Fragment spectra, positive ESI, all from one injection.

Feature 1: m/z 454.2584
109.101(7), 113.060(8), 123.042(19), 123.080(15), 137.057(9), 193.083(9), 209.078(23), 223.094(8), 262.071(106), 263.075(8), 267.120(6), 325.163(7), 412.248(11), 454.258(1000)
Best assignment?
Precursor loses C2H2O to 412.248. By mass alone: 113.060 C6H9O2+, 109.101 C8H13+. No formula scored well. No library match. Retention 8.1 min.

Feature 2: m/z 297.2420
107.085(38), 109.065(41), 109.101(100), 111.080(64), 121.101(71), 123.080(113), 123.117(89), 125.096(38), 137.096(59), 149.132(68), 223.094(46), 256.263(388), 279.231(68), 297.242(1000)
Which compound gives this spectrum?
Composition C18H33O3+; not identified further. Possibly formed in the source. Confidence 1.00. Retention 8.0 min.
Assigned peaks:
  297.242 C18H33O3+ (precursor)
  279.231 C18H31O2+
  149.132 C11H17+
  137.096 C9H13O+
  125.096 C8H13O+
  123.117 C9H15+
  123.080 C8H11O+
  121.101 C9H13+
  111.080 C7H11O+
  109.101 C8H13+
  109.065 C7H9O+
  107.085 C8H11+

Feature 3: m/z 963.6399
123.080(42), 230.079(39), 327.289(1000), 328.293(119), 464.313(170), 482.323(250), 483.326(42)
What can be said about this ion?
Ion formula probably C46H97N2O14P2+. A better scan would help confirm this. Confidence 0.83. Retention 7.4 min.
Assigned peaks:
  482.323 C23H49NO7P+
  464.313 C23H47NO6P+
  327.289 C20H39O3+
  123.080 C8H11O+

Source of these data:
Organism or sample type: Streptomyces sp.
Acquired on: Q Exactive
Time: 14 days
Medium: ISP-2 agar
Extract: methanol
Method: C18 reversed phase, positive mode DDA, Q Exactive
Material: culture extract
Dataset: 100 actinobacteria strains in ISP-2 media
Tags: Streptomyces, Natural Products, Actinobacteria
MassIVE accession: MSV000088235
